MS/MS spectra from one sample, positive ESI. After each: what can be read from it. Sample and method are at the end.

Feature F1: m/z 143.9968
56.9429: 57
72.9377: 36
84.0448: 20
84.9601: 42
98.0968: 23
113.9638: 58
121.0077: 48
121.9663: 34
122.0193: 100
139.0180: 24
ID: No confident formula. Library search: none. RT = 1.9 min

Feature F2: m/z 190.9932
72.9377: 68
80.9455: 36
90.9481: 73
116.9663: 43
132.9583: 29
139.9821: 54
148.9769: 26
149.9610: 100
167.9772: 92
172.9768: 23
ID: Reads as inorganic or metal-containing ion. (p = 0.80). RT = 2.0 min

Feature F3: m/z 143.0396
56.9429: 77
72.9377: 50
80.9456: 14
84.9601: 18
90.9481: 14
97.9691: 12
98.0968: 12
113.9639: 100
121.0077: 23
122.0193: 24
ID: No confident formula. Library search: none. RT = 2.0 min

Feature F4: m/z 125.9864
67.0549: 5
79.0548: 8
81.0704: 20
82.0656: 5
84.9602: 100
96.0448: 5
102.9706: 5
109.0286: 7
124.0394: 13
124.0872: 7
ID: No confident formula. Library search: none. RT = 2.0 min

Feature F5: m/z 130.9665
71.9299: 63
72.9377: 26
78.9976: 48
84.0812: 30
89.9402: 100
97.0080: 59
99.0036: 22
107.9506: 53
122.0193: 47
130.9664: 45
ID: Reads as iron adduct ion (FeC2H5NO2+). (p = 0.97). RT = 1.9 min

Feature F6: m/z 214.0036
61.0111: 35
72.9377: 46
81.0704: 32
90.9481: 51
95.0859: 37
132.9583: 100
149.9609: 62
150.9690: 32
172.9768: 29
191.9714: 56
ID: Reads as inorganic or metal-containing ion. (p = 0.80). RT = 2.0 min

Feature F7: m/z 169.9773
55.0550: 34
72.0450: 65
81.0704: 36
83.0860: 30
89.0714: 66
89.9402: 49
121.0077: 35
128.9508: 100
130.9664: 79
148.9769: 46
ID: Reads as inorganic or metal-containing ion. (p = 0.80). RT = 1.9 min

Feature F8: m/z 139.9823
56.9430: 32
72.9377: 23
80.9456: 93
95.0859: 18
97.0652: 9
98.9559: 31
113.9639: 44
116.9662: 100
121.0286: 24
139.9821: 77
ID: Reads as inorganic or metal-containing ion. (p = 0.80). RT = 2.0 min

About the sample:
Acquired on: Q Exactive
Study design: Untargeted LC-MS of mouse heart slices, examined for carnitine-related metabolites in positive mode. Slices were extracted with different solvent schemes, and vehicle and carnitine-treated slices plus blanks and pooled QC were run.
Sample metadata: method: C8 column, positive mode, Q Exactive; run type: blank
Project: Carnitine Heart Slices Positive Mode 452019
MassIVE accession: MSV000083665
